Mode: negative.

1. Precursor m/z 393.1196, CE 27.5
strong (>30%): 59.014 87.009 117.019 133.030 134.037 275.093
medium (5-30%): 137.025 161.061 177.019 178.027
Best ion formula, uncertain: C19H21O9-.
Annotated peaks: 275.093 = C15H15O5- loss of C4H6O4 | 178.027 = C9H6O4-• | 177.019 = C9H5O4- | 161.061 = C10H9O2- | 137.025 = C7H5O3- | 134.037 = C8H6O2-• | 133.030 = C8H5O2- | 117.019 = C4H5O4- | 87.009 = C3H3O3- | 59.014 = C2H3O2-

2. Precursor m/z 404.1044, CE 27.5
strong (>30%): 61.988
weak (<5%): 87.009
Best ion formula, uncertain: C12H22NO14-.

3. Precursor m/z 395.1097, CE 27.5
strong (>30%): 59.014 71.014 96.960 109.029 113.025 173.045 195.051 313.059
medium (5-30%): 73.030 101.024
Best ion formula, uncertain: C17H19N2O9-.
Annotated peaks: 313.059 = C16H11NO6-• | 195.051 = C6H11O7- | 173.045 = C7H9O5- | 113.025 = C5H5O3- | 109.029 = C6H5O2- | 101.024 = C4H5O3- | 73.030 = C3H5O2- | 71.014 = C3H3O2- | 59.014 = C2H3O2-

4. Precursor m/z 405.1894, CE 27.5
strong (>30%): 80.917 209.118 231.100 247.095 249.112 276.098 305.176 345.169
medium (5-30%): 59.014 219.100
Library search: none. No formula scored well. Losses from the precursor: C2H4O2 to 345.169. Low-mass fragments fit 59.014 C2H3O2-.

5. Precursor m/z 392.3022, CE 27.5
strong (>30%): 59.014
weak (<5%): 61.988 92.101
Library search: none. Ranked ion formulas (unconfirmed): C20H42NO6-, score 0.62. Low-mass fragments fit 59.014 C2H3O2-.

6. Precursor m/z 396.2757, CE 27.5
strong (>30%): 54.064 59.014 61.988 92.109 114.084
Best ion formula, uncertain: C22H38NO5-. Some main peaks are unassigned, so the spectrum may be mixed.

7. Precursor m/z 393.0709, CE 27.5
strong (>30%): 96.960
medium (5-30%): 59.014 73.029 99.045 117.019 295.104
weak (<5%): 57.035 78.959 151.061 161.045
Reads as inorganic or metal-containing ion.

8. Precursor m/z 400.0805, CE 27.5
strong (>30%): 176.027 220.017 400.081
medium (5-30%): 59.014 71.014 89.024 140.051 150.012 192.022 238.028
Best ion formula, uncertain: C17H19ClNO8-.
Annotated peaks: 400.081 = C17H19ClNO8- precursor | 238.028 = C11H9ClNO3- loss of C6H10O5 | 220.017 = C11H7ClNO2- loss of C6H12O6 | 192.022 = C10H7ClNO- | 176.027 = C10H7ClN- | 150.012 = C8H5ClN- | 140.051 = C10H6N- | 89.024 = C3H5O3- | 71.014 = C3H3O2- | 59.014 = C2H3O2-

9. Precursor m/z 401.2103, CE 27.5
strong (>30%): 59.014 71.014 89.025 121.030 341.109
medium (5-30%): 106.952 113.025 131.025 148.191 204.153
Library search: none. No formula scored well. Low-mass fragments fit 113.025 C5H5O3-, 89.025 C3H5O3-, 71.014 C3H3O2-, 59.014 C2H3O2-. Commonly read as 113.025 (hexuronic acid or hexose fragment), 89.025 (lactate), though other structures fit.

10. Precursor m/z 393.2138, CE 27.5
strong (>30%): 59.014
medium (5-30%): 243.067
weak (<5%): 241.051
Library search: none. Ranked ion formulas (unconfirmed): C18H33O9-, score 0.15. Low-mass fragments fit 59.014 C2H3O2-.

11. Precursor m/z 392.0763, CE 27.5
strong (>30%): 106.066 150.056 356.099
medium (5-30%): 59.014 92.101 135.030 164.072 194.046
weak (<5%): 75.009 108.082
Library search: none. No formula scored well. Low-mass fragments fit 106.066 C7H8N-, 59.014 C2H3O2-.

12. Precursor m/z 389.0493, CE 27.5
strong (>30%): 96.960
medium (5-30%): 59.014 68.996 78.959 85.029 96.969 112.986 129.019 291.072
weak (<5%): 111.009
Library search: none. Ranked ion formulas (unconfirmed): C12H22O8PS2-, score 0.24. Low-mass fragments fit 129.019 C5H5O4-, 85.029 C4H5O2-, 59.014 C2H3O2-.

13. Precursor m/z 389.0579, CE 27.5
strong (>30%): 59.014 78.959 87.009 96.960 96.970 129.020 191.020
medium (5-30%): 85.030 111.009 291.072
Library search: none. Ranked ion formulas (unconfirmed): C15H18ClN2O6S-, score 0.11. Low-mass fragments fit 129.020 C5H5O4-, 111.009 C5H3O3-, 87.009 C3H3O3-, 85.030 C4H5O2-, 59.014 C2H3O2-.

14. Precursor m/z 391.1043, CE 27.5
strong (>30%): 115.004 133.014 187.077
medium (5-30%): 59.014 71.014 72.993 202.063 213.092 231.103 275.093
Ion C19H19O9-, likely [M-H]- of C19H20O9; structure open.
Annotated peaks: 275.093 = C15H15O5- loss of C4H4O4 | 231.103 = C14H15O3- loss of C5H4O6 | 213.092 = C14H13O2- loss of C5H6O7 | 202.063 = C12H10O3-• | 187.077 = C12H11O2- | 133.014 = C4H5O5- | 115.004 = C4H3O4- | 72.993 = C2HO3- | 71.014 = C3H3O2- | 59.014 = C2H3O2-

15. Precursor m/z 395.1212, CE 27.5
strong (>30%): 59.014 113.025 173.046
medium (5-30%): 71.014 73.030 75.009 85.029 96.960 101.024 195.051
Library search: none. Ranked ion formulas (unconfirmed): C16H19N4O8-, score 0.46; C14H24N2O9P-, score 0.09. Low-mass fragments fit 173.046 C7H9O5-, 113.025 C5H5O3-, 101.024 C4H5O3-, 85.029 C4H5O2-, 75.009 C2H3O3-, 73.030 C3H5O2-, 71.014 C3H3O2-, 59.014 C2H3O2-. Commonly read as 113.025 (hexuronic acid or hexose fragment), though other structures fit.

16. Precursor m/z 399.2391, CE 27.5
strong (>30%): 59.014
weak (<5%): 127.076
Best ion formula, uncertain: C21H35O7-.
Chance of each structure for C21H36O7 [M-H]-: COC(=O)CCCCCCC1C(OC(C)=O)CC(OC2CCCCO2)C1CO (13%) | something else (87%)
Annotated peaks: 59.014 = C2H3O2-

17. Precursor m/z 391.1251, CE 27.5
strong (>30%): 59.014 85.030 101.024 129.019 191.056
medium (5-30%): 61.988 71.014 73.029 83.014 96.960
Best ion formula, uncertain: C16H23O11-.
Annotated peaks: 191.056 = C7H11O6- | 129.019 = C5H5O4- | 101.024 = C4H5O3- | 85.030 = C4H5O2- | 83.014 = C4H3O2- | 73.029 = C3H5O2- | 71.014 = C3H3O2- | 59.014 = C2H3O2-

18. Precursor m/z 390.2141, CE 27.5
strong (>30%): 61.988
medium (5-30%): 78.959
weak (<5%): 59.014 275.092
Best ion formula, uncertain: C18H32NO8-.

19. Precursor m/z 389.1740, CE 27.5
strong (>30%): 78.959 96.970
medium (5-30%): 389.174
Best ion formula, uncertain: C18H30O7P-.
Annotated peaks: 389.174 = C18H30O7P- precursor | 96.970 = H2O4P- | 78.959 = O3P-

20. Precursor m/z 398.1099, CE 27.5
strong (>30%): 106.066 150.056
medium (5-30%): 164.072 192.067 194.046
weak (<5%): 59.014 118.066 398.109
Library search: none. Ranked ion formulas (unconfirmed): C17H20NO10-, score 0.75; C18H24NO5S2-, score 0.18. Top candidate: [M-H]- of C17H21NO10. If C17H20NO10-: main product ions: 194.046 C9H8NO4-, 192.067 C10H10NO3-, 164.072 C9H10NO2-, 150.056 C8H8NO2-, 106.066 C7H8N-.

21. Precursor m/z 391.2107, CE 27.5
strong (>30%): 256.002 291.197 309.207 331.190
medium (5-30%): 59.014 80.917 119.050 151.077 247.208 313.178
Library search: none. No formula scored well. Losses from the precursor: C2H4O2 to 331.190. Low-mass fragments fit 151.077 C9H11O2-, 59.014 C2H3O2-.

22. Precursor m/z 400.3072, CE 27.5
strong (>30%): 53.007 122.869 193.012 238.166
Best ion formula, uncertain: C22H42NO5-. Some main peaks are unassigned, so the spectrum may be mixed.

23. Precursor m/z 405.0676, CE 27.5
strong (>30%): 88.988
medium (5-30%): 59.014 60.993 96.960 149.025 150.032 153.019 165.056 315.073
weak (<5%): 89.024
Best ion formula, uncertain: C15H17O13-.
Annotated peaks: 315.073 = C13H15O9- loss of C2H2O4 | 165.056 = C9H9O3- | 153.019 = C7H5O4- | 150.032 = C8H6O3-• | 149.025 = C8H5O3- | 88.988 = C2HO4- | 60.993 = CHO3- | 59.014 = C2H3O2-

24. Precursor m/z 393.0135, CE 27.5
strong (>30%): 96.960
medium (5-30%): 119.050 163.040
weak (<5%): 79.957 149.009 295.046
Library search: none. Ranked ion formulas (unconfirmed): C13H13O12S-, score 0.19.

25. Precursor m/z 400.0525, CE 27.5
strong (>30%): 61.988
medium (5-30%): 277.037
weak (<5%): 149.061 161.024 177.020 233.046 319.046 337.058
Best ion formula, uncertain: C15H14NO12-.
Annotated peaks: 277.037 = C13H9O7- loss of C2H5NO5

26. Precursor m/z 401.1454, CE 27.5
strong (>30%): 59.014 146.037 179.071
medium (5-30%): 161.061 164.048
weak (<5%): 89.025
Tentatively coniferin, COc1cc(C=CCO)ccc1OC1OC(CO)C(O)C(O)C1O or a related isomer (C16H22O8, [M+CH3COO]-). Class: Organooxygen compounds.
Chance of each structure for C16H22O8 [M+CH3COO]-: coniferin, COc1cc(C=CCO)ccc1OC1OC(CO)C(O)C(O)C1O (65%) | COc1ccc(C=CCO)cc1OC1OC(CO)C(O)C(O)C1O (3%) | something else (32%)
Annotated peaks: 179.071 = C10H11O3- | 164.048 = C9H8O3-• | 161.061 = C10H9O2- | 146.037 = C9H6O2-• | 59.014 = C2H3O2-

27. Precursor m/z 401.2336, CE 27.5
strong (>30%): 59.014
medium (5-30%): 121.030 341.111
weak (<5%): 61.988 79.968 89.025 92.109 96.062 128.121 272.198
Best ion formula, uncertain: C24H33O5-.
Annotated peaks: 121.030 = C7H5O2- | 89.025 = C3H5O3- | 59.014 = C2H3O2-

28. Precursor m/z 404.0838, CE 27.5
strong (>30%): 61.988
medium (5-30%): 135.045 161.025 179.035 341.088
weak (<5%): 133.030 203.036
Best ion formula, uncertain: C15H18NO12-.
Annotated peaks: 179.035 = C9H7O4- | 161.025 = C9H5O3- | 135.045 = C8H7O2-

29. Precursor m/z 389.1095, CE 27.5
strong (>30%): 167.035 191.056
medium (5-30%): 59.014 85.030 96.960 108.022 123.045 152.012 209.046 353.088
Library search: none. Ranked ion formulas (unconfirmed): C16H21O11-, score 0.81; C17H25O6S2-, score 0.09. Top candidate: [M-H]- of C16H22O11. If C16H21O11-: fragments: 353.088 C16H17O9-, 209.046 C10H9O5-, 191.056 C7H11O6-, 167.035 C8H7O4-, 123.045 C7H7O2-, 85.030 C4H5O2-, 59.014 C2H3O2-.

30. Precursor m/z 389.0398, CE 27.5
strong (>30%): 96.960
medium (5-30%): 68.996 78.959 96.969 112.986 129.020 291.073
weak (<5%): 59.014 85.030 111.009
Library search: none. Ranked ion formulas (unconfirmed): C15H18ClN2O4S2-, score 0.09. Low-mass fragments fit 129.020 C5H5O4-.

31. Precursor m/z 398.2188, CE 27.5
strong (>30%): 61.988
Best ion formula, uncertain: C20H32NO7-.

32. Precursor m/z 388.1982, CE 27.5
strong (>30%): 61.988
Best ion formula, uncertain: C18H30NO8-.

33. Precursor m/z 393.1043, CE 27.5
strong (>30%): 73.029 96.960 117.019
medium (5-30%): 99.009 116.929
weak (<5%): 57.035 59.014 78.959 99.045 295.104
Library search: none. Ranked ion formulas (unconfirmed): C16H25O7S2-, score 0.85. Top candidate: [M-H]- of C16H26O7S2. If C16H25O7S2-: peaks explained: 295.104 C12H23O4S2-, 117.019 C4H5O4-, 99.009 C4H3O3-, 96.960 HO4S-, 73.029 C3H5O2-, 59.014 C2H3O2-.

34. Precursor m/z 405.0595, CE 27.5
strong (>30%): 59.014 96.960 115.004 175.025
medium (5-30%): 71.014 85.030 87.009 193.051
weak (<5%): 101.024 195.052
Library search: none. Ranked ion formulas (unconfirmed): C14H17N2O10S-, score 0.16. Low-mass fragments fit 115.004 C4H3O4-, 87.009 C3H3O3-, 85.030 C4H5O2-, 71.014 C3H3O2-, 59.014 C2H3O2-.

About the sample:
Organism listed for the study: Alsophila spinulosa
Mass spectrometer: Q Exactive
Study: Reference metabolome of Alsophila spinulosa, several tissues, redundant spectra removed
